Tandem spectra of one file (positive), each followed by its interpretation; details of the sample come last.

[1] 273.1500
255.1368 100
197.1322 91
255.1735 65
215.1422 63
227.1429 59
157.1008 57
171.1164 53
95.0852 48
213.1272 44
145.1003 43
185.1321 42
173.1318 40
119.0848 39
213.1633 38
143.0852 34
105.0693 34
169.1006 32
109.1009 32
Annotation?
Fragments with one fitting formula: 171.1164 C13H15+, 157.1008 C12H13+, 143.0852 C11H11+, 109.1009 C8H13+, 95.0852 C7H11+. Eluted at 9.0 min.

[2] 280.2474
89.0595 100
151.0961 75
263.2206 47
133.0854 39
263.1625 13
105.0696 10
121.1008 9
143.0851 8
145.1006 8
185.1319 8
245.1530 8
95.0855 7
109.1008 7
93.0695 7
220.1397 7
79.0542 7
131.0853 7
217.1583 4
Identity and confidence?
[M+NH4]+ of C14H30O4; a weak lead is 2-[2-(2-octoxyethoxy)ethoxy]ethanol, CCCCCCCCOCCOCCOCCO or something close to it. Likely class: Organooxygen compounds. Confidence 0.52. Eluted at 9.5 min.
Chance of each structure for C14H30O4 [M+NH4]+: 2-[2-(2-octoxyethoxy)ethoxy]ethanol, CCCCCCCCOCCOCCOCCO, p=0.43; other, p=0.57
Assigned peaks: 263.2206 = C14H31O4+ (NH3 lost); 151.0961 = C6H15O4+; 109.1008 = C8H13+; 105.0696 = C8H9+; 95.0855 = C7H11+; 93.0695 = C7H9+; 79.0542 = C6H7+

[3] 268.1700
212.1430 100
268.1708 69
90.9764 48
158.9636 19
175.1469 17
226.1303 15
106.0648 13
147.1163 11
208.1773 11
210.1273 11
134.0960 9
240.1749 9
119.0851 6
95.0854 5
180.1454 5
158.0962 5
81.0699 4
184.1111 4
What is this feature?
Fragments with one fitting formula: 147.1163 C11H15+, 134.0960 C9H12N+, 119.0851 C9H11+, 106.0648 C7H8N+, 95.0854 C7H11+. Eluted at 10.6 min.

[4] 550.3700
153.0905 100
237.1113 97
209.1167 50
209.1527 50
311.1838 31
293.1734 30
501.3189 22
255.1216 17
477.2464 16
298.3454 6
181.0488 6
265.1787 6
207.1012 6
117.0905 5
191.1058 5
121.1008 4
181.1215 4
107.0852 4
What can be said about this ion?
Formula candidates: C29H53NNaO7+ (93% of fragment height). Fragments with one fitting formula: 117.0905 C6H13O2+. Eluted at 11.0 min.

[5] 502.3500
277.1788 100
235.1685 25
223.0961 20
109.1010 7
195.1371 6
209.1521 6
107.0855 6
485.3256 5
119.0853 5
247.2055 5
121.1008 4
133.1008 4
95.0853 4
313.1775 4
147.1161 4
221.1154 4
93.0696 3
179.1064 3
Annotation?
Formula candidates: C30H48NO5+ (89% of fragment height). Fragments with one fitting formula: 119.0853 C9H11+, 109.1010 C8H13+, 107.0855 C8H11+. Eluted at 11.0 min.

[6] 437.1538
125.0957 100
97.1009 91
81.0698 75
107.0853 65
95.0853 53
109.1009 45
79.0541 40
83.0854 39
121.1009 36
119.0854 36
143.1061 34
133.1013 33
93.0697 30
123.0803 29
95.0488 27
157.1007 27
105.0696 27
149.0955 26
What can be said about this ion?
Formula candidates: C20H25N2O9+ (100% of fragment height); C32H21O2+ (100% of fragment height). Fragments with one fitting formula: 157.1007 C12H13+, 149.0955 C10H13O+, 143.1061 C8H15O2+, 125.0957 C8H13O+, 123.0803 C8H11O+, 119.0854 C9H11+, 109.1009 C8H13+, 107.0853 C8H11+, 105.0696 C8H9+, 97.1009 C7H13+, 95.0853 C7H11+, 95.0488 C6H7O+, 93.0697 C7H9+, 83.0854 C6H11+, 81.0698 C6H9+, 79.0541 C6H7+. Eluted at 9.4 min.

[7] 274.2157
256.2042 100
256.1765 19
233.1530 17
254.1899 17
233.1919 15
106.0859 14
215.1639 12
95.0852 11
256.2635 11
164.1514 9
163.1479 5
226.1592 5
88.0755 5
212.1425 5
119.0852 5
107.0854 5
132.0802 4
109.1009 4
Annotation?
Mass differences fit H2O to 256.2042. Fragments with one fitting formula: 163.1479 C12H19+, 95.0852 C7H11+, 88.0755 C4H10NO+. Eluted at 10.5 min.

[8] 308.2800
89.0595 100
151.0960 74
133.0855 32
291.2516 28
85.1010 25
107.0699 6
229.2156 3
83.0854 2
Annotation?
[M+NH4]+ of C16H34O4; a weak lead is 2-[2-(2-decoxyethoxy)ethoxy]ethanol, CCCCCCCCCCOCCOCCOCCO or something close to it. Likely class: Organooxygen compounds. Confidence 0.56. Eluted at 10.3 min.
Chance of each structure for C16H34O4 [M+NH4]+: 2-[2-(2-decoxyethoxy)ethoxy]ethanol, CCCCCCCCCCOCCOCCOCCO, p=0.56; 2-[2-[2-(8-methylnonoxy)ethoxy]ethoxy]ethanol, CC(C)CCCCCCCOCCOCCOCCO, p=0.11; other, p=0.33
Assigned peaks: 291.2516 = C16H35O4+ (NH3 lost); 151.0960 = C6H15O4+; 107.0699 = C4H11O3+; 85.1010 = C6H13+

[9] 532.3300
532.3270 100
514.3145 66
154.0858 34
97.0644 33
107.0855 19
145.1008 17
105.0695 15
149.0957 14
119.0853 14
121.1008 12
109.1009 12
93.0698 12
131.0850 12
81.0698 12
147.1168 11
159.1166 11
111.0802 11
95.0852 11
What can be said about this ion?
Fragments with one fitting formula: 159.1166 C12H15+, 154.0858 C8H12NO2+, 149.0957 C10H13O+, 147.1168 C11H15+, 131.0850 C10H11+, 119.0853 C9H11+, 111.0802 C7H11O+, 109.1009 C8H13+, 107.0855 C8H11+, 105.0695 C8H9+, 97.0644 C6H9O+, 95.0852 C7H11+, 93.0698 C7H9+, 81.0698 C6H9+. Eluted at 9.5 min.

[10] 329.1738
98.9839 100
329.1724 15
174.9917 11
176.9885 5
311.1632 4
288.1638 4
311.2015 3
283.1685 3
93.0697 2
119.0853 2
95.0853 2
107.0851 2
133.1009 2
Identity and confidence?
Ion formula C20H25O4+; adduct and structure open. This ion alone may not settle the call. Some main peaks are unassigned, so the spectrum may be mixed. Eluted at 9.3 min.

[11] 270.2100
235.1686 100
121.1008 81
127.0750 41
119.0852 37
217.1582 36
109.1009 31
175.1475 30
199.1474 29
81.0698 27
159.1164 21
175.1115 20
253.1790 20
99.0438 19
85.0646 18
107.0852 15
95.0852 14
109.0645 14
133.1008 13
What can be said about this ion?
Unassigned. Eluted at 9.0 min.

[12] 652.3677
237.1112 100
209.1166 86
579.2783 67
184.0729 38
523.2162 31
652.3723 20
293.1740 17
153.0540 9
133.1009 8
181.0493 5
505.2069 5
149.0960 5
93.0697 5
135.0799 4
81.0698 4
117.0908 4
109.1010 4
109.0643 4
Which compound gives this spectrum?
Formula candidates: C34H54NO11+ (97% of fragment height). The first would be C34H50O11 as [M+NH4]+. Assuming C34H54NO11+: assigned ions: 579.2783 C30H43O11+, 523.2162 C26H35O11+, 293.1740 C17H25O4+, 237.1112 C13H17O4+, 209.1166 C12H17O3+, 181.0493 C9H9O4+, 153.0540 C8H9O3+, 149.0960 C10H13O+, 135.0799 C9H11O+, 117.0908 C6H13O2+, 109.1010 C8H13+, 93.0697 C7H9+, 81.0698 C6H9+. Eluted at 10.6 min.

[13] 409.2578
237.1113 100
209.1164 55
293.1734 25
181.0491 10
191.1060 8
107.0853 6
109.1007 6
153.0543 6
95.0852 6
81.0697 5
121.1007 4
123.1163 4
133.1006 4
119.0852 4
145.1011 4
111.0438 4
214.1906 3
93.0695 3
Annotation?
C23H37O6+; most likely C23H36O6 as [M+H]+. No structure assigned. Confidence 0.87. Eluted at 10.5 min.
Assigned peaks: 293.1734 = C17H25O4+; 237.1113 = C13H17O4+; 209.1164 = C12H17O3+; 191.1060 = C12H15O2+; 181.0491 = C9H9O4+; 153.0543 = C8H9O3+; 109.1007 = C8H13+; 107.0853 = C8H11+; 95.0852 = C7H11+; 81.0697 = C6H9+

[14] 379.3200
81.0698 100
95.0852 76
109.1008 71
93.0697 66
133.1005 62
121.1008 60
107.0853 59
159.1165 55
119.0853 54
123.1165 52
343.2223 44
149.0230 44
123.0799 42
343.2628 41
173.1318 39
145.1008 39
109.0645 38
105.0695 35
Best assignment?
Ion formula probably C24H43O3+. Confidence 0.60. Eluted at 10.6 min.
Assigned peaks: 173.1318 = C13H17+; 159.1165 = C12H15+; 123.1165 = C9H15+; 123.0799 = C8H11O+; 119.0853 = C9H11+; 109.1008 = C8H13+; 109.0645 = C7H9O+; 107.0853 = C8H11+; 105.0695 = C8H9+; 95.0852 = C7H11+; 93.0697 = C7H9+; 81.0698 = C6H9+

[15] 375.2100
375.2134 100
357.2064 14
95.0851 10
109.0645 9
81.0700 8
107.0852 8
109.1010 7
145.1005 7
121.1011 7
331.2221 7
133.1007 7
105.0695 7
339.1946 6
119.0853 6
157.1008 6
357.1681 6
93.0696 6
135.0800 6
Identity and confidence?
Fragments with one fitting formula: 157.1008 C12H13+, 135.0800 C9H11O+, 119.0853 C9H11+, 109.1010 C8H13+, 109.0645 C7H9O+, 107.0852 C8H11+, 105.0695 C8H9+, 95.0851 C7H11+, 93.0696 C7H9+, 81.0700 C6H9+. Eluted at 9.0 min.

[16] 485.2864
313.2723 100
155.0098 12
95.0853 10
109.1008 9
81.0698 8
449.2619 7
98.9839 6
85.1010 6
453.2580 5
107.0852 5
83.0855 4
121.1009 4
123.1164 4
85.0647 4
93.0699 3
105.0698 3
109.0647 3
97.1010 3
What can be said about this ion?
A weak lead: LPG 16:0, C22H45O9P, [M+H]+. Confidence 0.68. Eluted at 10.6 min.
Assigned peaks: 313.2723 = C19H37O3+; 155.0098 = C3H8O5P+; 109.1008 = C8H13+; 107.0852 = C8H11+; 98.9839 = H4O4P+; 95.0853 = C7H11+; 85.1010 = C6H13+; 83.0855 = C6H11+; 81.0698 = C6H9+

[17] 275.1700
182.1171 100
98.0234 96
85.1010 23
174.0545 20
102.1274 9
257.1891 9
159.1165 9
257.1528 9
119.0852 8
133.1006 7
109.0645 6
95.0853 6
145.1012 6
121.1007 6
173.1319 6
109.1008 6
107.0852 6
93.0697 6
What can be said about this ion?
Formula candidates: C11H23N4O4+ (74% of fragment height). Fragments with one fitting formula: 102.1274 C6H16N+, 98.0234 C4H4NO2+. Eluted at 9.6 min.

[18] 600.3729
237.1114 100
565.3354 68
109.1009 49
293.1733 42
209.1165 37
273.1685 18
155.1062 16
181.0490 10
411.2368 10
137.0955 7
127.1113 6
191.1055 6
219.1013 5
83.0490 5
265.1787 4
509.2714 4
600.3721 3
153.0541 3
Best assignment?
C31H54NO10+; most likely C31H50O10 as [M+NH4]+. No structure assigned. Confidence 0.84. Eluted at 10.2 min.
Assigned peaks: 600.3721 = precursor; 565.3354 = C31H49O9+ (H2O + NH3 lost); 411.2368 = C22H35O7+; 293.1733 = C17H25O4+; 273.1685 = C14H25O5+; 265.1787 = C16H25O3+; 237.1114 = C13H17O4+; 219.1013 = C13H15O3+; 209.1165 = C12H17O3+; 191.1055 = C12H15O2+; 181.0490 = C9H9O4+; 155.1062 = C9H15O2+; 137.0955 = C9H13O+; 127.1113 = C8H15O+; 109.1009 = C8H13+; 83.0490 = C5H7O+

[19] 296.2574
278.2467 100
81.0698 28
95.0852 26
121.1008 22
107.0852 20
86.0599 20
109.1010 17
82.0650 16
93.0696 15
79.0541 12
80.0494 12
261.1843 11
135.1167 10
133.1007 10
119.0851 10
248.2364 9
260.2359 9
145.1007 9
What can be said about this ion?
A weak lead: SPB 18:3;O2, C18H33NO2, [M+H]+. Confidence 0.62. Eluted at 9.5 min.
Assigned peaks: 278.2467 = C18H32NO+ (H2O lost); 260.2359 = C18H30N+ (2 H2O lost); 248.2364 = C17H30N+ (CH4O2 lost); 135.1167 = C10H15+; 119.0851 = C9H11+; 109.1010 = C8H13+; 107.0852 = C8H11+; 95.0852 = C7H11+; 93.0696 = C7H9+; 86.0599 = C4H8NO+; 82.0650 = C5H8N+; 81.0698 = C6H9+; 80.0494 = C5H6N+; 79.0541 = C6H7+

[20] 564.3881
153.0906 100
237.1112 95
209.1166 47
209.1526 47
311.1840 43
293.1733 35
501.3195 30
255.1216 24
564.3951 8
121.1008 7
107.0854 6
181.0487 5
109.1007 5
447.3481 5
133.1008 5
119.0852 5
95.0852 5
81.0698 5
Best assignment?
C32H54NO7+; most likely C32H50O7 as [M+NH4]+. No structure assigned. Confidence 0.86. Eluted at 11.0 min.
Assigned peaks: 501.3195 = C30H45O6+ (C2H9NO lost); 311.1840 = C17H27O5+; 293.1733 = C17H25O4+; 255.1216 = C13H19O5+; 237.1112 = C13H17O4+; 209.1526 = C13H21O2+; 209.1166 = C12H17O3+; 181.0487 = C9H9O4+; 153.0906 = C9H13O2+; 119.0852 = C9H11+; 109.1007 = C8H13+; 107.0854 = C8H11+; 95.0852 = C7H11+; 81.0698 = C6H9+

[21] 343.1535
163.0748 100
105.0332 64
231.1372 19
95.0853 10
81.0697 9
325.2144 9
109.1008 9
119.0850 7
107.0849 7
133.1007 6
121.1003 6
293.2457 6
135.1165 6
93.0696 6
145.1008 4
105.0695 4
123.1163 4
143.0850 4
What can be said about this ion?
[M+H]+ of C20H22O5; probably Di(propylene glycol) dibenzoate, CC(COCC(C)OC(=O)c1ccccc1)OC(=O)c1ccccc1 or a near isomer. Likely class: Benzene and substituted derivatives. Confidence 0.76. Eluted at 10.5 min.
Chance of each structure for C20H22O5 [M+H]+: Di(propylene glycol) dibenzoate, CC(COCC(C)OC(=O)c1ccccc1)OC(=O)c1ccccc1, p=0.14; 2-(2-benzoyloxypropoxy)propyl benzoate, CC(COC(=O)c1ccccc1)OCC(C)OC(=O)c1ccccc1, p=0.03; 1-(1-benzoyloxypropoxy)propyl benzoate, CCC(OC(=O)c1ccccc1)OC(CC)OC(=O)c1ccccc1, p=0.03; other, p=0.80
Assigned peaks: 231.1372 = C15H19O2+; 163.0748 = C10H11O2+; 135.1165 = C10H15+; 119.0850 = C9H11+; 109.1008 = C8H13+; 107.0849 = C8H11+; 105.0695 = C8H9+; 105.0332 = C7H5O+; 95.0853 = C7H11+; 93.0696 = C7H9+; 81.0697 = C6H9+

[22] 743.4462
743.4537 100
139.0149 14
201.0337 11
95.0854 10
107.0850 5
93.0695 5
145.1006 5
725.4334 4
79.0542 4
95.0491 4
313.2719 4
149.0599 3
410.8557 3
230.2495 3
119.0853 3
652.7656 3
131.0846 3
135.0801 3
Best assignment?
Fragments with one fitting formula: 135.0801 C9H11O+, 131.0846 C10H11+, 119.0853 C9H11+, 107.0850 C8H11+, 95.0854 C7H11+, 95.0491 C6H7O+, 93.0695 C7H9+, 79.0542 C6H7+. Eluted at 10.0 min.

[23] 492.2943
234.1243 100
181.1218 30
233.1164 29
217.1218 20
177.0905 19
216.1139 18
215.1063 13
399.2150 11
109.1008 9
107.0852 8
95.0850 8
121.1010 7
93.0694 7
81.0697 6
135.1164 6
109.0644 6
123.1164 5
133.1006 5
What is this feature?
C27H42NO7+; most likely C27H38O7 as [M+NH4]+. No structure assigned. Confidence 0.74. Eluted at 10.3 min.
Assigned peaks: 399.2150 = C24H31O5+ (C3H11NO2 lost); 234.1243 = C14H18O3+•; 233.1164 = C14H17O3+; 217.1218 = C14H17O2+; 216.1139 = C14H16O2+•; 215.1063 = C14H15O2+; 181.1218 = C11H17O2+; 177.0905 = C11H13O2+; 135.1164 = C10H15+; 123.1164 = C9H15+; 109.1008 = C8H13+; 109.0644 = C7H9O+; 107.0852 = C8H11+; 95.0850 = C7H11+; 93.0694 = C7H9+; 81.0697 = C6H9+

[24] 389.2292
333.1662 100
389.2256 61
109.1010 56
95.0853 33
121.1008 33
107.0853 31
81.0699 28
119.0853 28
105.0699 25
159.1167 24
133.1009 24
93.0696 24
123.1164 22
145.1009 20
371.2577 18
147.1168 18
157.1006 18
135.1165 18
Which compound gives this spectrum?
C21H34NaO5+; most likely C21H34O5 as [M+Na]+. No structure assigned. Confidence 0.78. Eluted at 10.7 min.
Assigned peaks: 389.2256 = precursor; 333.1662 = C17H26NaO5+ (C4H8 lost); 159.1167 = C12H15+; 157.1006 = C12H13+; 147.1168 = C11H15+; 135.1165 = C10H15+; 123.1164 = C9H15+; 119.0853 = C9H11+; 109.1010 = C8H13+; 107.0853 = C8H11+; 105.0699 = C8H9+; 95.0853 = C7H11+; 93.0696 = C7H9+; 81.0699 = C6H9+

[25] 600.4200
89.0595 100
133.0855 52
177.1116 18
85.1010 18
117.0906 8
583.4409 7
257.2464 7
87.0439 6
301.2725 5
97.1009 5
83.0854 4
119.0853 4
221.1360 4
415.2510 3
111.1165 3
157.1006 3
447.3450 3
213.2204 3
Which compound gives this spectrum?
Formula candidates: C31H58N3O8+ (92% of fragment height). Fragments with one fitting formula: 117.0906 C6H13O2+, 89.0595 C4H9O2+, 87.0439 C4H7O2+, 85.1010 C6H13+. Often a marker: 89.0595 (polyethylene glycol unit); isomers are possible. Eluted at 10.8 min.
